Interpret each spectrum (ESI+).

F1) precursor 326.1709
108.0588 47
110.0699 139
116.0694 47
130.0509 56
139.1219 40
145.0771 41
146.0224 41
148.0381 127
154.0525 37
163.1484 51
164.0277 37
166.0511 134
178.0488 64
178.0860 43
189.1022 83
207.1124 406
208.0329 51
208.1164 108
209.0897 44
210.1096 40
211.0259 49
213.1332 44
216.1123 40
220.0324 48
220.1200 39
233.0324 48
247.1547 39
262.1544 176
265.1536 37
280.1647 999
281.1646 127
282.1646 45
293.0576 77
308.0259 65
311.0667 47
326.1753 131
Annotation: Mass differences fit CH2O2 to 280.1647, CH2O2 + H2O to 262.1544. Candidate ion formulas, none certain: C15H24N3O5+, score 0.76. The first would be C15H23N3O5 as [M+H]+. Assuming C15H24N3O5+: fragments: 280.1647 C14H22N3O3+, 262.1544 C14H20N3O2+, 216.1123 C12H14N3O+, 207.1124 C11H15N2O2+, 189.1022 C11H13N2O+, 178.0860 C10H12NO2+, 178.0488 C9H8NO3+, 163.1484 C12H19+, 148.0381 C8H6NO2+, 139.1219 C8H15N2+, 116.0694 C5H10NO2+, 110.0699 C5H8N3+. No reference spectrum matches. Eluted at 128 s.

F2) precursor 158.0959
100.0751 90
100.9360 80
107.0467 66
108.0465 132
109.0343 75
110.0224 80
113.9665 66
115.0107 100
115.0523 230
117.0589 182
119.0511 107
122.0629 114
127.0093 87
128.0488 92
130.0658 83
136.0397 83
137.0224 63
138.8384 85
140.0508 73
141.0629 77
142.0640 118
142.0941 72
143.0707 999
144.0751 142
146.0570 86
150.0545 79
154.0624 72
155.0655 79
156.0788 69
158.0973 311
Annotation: Composition C11H12N+; not identified further. Possibly formed in the source. Much of the strong signal is not assigned to this ion. Eluted at 130 s.

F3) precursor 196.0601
92.0488 21
104.0509 10
107.0476 17
107.9513 12
108.0440 744 C6H6NO+ (loss of C3H4O3)
109.0292 27
109.0467 107
110.0593 44 C6H8NO+ (loss of C3H2O3)
111.0634 12
118.1332 14
119.0111 13
121.0743 19
127.0408 10
132.0430 15
134.0593 28
135.0457 37
136.0391 999 C7H6NO2+ (loss of C2H4O2)
136.9309 14
137.0420 89
138.0414 15
138.0682 19
148.0986 12
150.0533 33
152.0710 44 C8H10NO2+ (loss of CO2)
153.0941 12
154.0449 16
161.0957 11
167.0729 13
168.0388 11
169.0632 12
178.0495 346 C9H8NO3+ (loss of H2O)
179.0525 54
196.0580 16 C9H10NO4+ precursor
Annotation: Likely N-Acetyl Mesalazine, CC(=O)Nc1ccc(O)c(C(=O)O)c1 (C9H9NO4, [M+H]+). Class: Benzene and substituted derivatives. Eluted at 133 s.
Ranked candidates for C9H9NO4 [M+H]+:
N-Acetyl Mesalazine, CC(=O)Nc1ccc(O)c(C(=O)O)c1: 0.85
other: 0.15

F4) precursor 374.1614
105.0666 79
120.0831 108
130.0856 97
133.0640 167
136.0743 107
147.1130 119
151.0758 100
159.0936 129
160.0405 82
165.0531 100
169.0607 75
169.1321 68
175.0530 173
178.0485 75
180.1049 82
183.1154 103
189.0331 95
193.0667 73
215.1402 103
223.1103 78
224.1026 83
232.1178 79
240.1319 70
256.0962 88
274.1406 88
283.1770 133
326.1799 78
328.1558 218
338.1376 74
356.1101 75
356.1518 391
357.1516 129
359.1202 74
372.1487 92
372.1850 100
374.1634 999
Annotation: Mass differences fit H2O to 356.1518, CH2O2 to 328.1558. No confident formula. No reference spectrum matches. Eluted at 142 s.

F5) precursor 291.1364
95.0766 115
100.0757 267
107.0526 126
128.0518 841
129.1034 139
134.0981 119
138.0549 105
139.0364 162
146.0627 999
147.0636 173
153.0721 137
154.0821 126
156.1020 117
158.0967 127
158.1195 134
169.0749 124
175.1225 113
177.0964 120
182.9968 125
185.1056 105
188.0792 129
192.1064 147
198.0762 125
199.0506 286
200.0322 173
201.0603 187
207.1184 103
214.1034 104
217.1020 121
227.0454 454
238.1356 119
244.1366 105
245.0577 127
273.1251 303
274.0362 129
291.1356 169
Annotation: Mass differences fit H2O to 273.1251. Fragments with one fitting formula: 158.0967 C11H12N+, 156.1020 C8H14NO2+, 100.0757 C5H10NO+. No confident formula. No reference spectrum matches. Eluted at 146 s.

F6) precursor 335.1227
120.0802 144 C8H10N+
122.0615 95
129.1001 171
130.0652 103 C9H8N+
136.0385 120 C7H6NO2+
136.0752 138 C8H10NO+
144.0790 125
146.0227 92
154.0861 95 C8H12NO2+
159.0878 108
161.0405 123
164.0726 128
176.0670 89
182.0797 318 C9H12NO3+
183.0930 105
189.0599 99
200.0730 120
201.0740 105 C9H13O5+
204.1003 135 C12H14NO2+
213.0821 91
230.1263 88
234.1212 175
240.0686 123
244.0904 138
246.1346 90
254.0825 100
256.0998 106
272.0895 98 C15H14NO4+ (loss of CH5NO2)
276.1279 95
299.1001 200 C16H15N2O4+ (loss of 2 H2O)
300.0847 539 C16H14NO5+ (loss of H2O + NH3)
316.1617 100
317.1104 999 C16H17N2O5+ (loss of H2O)
318.1041 144
319.1030 150 C16H17NO6+•
335.1218 324 C16H19N2O6+ precursor
Annotation: Composition C16H19N2O6+; not identified further. This scan alone may not settle the call. Eluted at 154 s.

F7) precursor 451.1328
110.0705 309
120.0828 341
129.1030 226
130.0476 258
134.0608 256
136.0757 268 C8H10NO+
152.0679 220
153.0430 238
156.0797 264 C11H10N+
157.1334 240 C8H17N2O+
160.0382 771 C9H6NO2+
161.0437 220
162.0546 226 C9H8NO2+
166.0486 482 C8H8NO3+
171.1088 232
174.0531 214
178.0481 448
180.0679 230 C12H8N2+•
188.0318 258 C7H8O6+•
190.0501 458 C10H8NO3+
191.0801 303 C10H11N2O2+
194.0800 222 C10H12NO3+
202.0499 490 C11H8NO3+
208.0593 620 C10H10NO4+
216.0620 291 C9H12O6+•
220.0600 450 C11H10NO4+
244.0606 295 C13H10NO4+
245.1209 248
262.0688 513 C13H12NO5+
277.1127 258
280.0813 785 C13H14NO6+
281.0869 258
285.1219 214 C16H17N2O3+
298.0912 999 C13H16NO7+
435.1738 246
449.1994 240
Annotation: Tentative composition C20H23N2O10+. Another ion of the same compound would help confirm this. Eluted at 158 s.

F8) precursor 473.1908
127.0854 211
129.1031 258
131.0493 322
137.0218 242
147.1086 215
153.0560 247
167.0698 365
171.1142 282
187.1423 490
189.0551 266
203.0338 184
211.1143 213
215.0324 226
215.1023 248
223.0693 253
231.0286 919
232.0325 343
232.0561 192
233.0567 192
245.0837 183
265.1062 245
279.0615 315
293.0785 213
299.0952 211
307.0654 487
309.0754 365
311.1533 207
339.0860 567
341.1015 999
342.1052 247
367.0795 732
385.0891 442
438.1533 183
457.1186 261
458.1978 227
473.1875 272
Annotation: Mass differences fit H2O + NH3 to 438.1533. No confident formula. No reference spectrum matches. Eluted at 163 s.

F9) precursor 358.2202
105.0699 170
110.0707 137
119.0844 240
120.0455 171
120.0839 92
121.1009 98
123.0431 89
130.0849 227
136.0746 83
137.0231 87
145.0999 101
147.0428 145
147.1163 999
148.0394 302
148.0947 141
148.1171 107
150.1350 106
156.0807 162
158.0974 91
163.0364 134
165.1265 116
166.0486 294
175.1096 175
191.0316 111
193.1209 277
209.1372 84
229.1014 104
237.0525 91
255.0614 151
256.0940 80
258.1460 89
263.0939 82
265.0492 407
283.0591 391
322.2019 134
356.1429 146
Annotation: Fragments with one fitting formula: 156.0807 C11H10N+, 147.1163 C11H15+, 145.0999 C11H13+, 121.1009 C9H13+, 119.0844 C9H11+, 110.0707 C5H8N3+, 105.0699 C8H9+. No confident formula. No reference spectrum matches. Eluted at 166 s.

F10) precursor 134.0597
46.0472 101
104.0487 317 C7H6N+ (loss of CH2O)
105.0316 375
105.0527 80
106.0653 999 C7H8N+ (loss of CO)
107.0678 177
114.0328 84
116.0490 528 C8H6N+ (loss of H2O)
117.0585 84
129.0515 83
130.9984 58
134.0601 828 C8H8NO+ precursor
Annotation: C8H8NO+; most likely C8H7NO as [M+H]+. No structure assigned. Eluted at 179 s.
Ranked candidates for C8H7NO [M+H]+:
2-Oxindole, O=C1Cc2ccccc2N1: 0.22
5-hydroxyindole, Oc1ccc2[nH]ccc2c1: 0.06
2H-1,2-benzoxazine, C1=Cc2ccccc2ON1: 0.04
4-Hydroxyindole, Oc1cccc2[nH]ccc12: 0.03
other: 0.65

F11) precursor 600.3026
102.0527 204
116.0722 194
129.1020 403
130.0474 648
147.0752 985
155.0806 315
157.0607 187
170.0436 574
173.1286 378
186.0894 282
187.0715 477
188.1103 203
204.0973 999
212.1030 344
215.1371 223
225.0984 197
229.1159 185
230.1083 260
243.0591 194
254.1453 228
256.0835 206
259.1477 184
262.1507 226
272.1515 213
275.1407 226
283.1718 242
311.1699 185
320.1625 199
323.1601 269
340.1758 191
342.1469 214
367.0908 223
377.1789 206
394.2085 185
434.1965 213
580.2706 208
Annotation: Fragments with one fitting formula: 147.0752 C5H11N2O3+, 129.1020 C6H13N2O+. No confident formula. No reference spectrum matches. Eluted at 188 s.

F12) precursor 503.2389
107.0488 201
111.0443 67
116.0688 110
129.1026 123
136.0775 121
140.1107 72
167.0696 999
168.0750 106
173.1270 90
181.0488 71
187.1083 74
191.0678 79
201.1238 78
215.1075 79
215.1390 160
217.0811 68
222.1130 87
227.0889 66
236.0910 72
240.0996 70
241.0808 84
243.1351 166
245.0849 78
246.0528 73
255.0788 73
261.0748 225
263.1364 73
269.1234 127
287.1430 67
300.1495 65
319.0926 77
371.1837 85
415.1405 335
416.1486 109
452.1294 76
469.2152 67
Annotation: Fragments with one fitting formula: 129.1026 C6H13N2O+, 111.0443 C6H7O2+. No confident formula. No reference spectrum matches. Eluted at 191 s.

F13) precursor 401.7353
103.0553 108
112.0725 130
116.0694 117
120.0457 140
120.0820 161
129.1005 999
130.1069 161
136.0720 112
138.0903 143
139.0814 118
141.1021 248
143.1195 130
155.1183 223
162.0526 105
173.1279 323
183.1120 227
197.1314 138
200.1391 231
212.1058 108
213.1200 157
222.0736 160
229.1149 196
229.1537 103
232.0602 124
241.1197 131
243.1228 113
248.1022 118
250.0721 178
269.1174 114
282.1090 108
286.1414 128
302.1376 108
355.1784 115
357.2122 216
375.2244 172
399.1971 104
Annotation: Fragments with one fitting formula: 141.1021 C7H13N2O+, 116.0694 C5H10NO2+. No confident formula. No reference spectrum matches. Eluted at 195 s.

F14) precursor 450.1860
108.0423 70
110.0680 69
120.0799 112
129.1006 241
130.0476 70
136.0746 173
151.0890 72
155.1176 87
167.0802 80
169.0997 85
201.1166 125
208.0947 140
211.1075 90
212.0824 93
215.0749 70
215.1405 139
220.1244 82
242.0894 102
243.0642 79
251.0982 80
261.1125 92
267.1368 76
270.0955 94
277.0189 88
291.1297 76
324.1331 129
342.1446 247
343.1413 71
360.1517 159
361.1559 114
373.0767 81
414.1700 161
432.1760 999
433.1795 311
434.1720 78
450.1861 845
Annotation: Mass differences fit H2O to 432.1760. Fragments with one fitting formula: 155.1176 C8H15N2O+, 120.0799 C8H10N+. No confident formula. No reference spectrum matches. Eluted at 196 s.

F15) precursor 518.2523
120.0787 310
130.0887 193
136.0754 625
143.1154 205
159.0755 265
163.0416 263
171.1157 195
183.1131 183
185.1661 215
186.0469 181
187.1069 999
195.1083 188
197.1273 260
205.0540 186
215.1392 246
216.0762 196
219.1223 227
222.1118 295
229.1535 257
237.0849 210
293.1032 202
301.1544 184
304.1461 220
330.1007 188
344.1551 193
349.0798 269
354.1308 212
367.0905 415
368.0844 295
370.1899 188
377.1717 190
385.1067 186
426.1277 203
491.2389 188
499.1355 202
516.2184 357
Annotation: Fragments with one fitting formula: 171.1157 C13H15+, 159.0755 C6H11N2O3+, 136.0754 C8H10NO+. Often a marker: 136.0754 (tyrosine immonium); isomers are possible. No confident formula. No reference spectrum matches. Eluted at 197 s.

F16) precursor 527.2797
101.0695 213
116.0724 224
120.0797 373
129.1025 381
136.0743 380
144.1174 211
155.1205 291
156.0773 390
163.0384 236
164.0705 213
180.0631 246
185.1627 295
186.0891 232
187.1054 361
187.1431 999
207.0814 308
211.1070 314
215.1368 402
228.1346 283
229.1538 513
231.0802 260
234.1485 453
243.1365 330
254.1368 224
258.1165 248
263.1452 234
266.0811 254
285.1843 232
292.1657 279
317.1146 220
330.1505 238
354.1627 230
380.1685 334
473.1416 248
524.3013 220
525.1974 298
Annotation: Fragments with one fitting formula: 129.1025 C6H13N2O+, 120.0797 C8H10N+. Often a marker: 120.0797 (phenylalanine immonium); isomers are possible. No confident formula. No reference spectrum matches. Eluted at 201 s.

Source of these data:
Organisms in the study include: Homo sapiens, Rattus norvegicus
Instrument: maXis
Preparation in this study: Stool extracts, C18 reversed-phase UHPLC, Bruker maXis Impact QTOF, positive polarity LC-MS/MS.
Material: stool
Method: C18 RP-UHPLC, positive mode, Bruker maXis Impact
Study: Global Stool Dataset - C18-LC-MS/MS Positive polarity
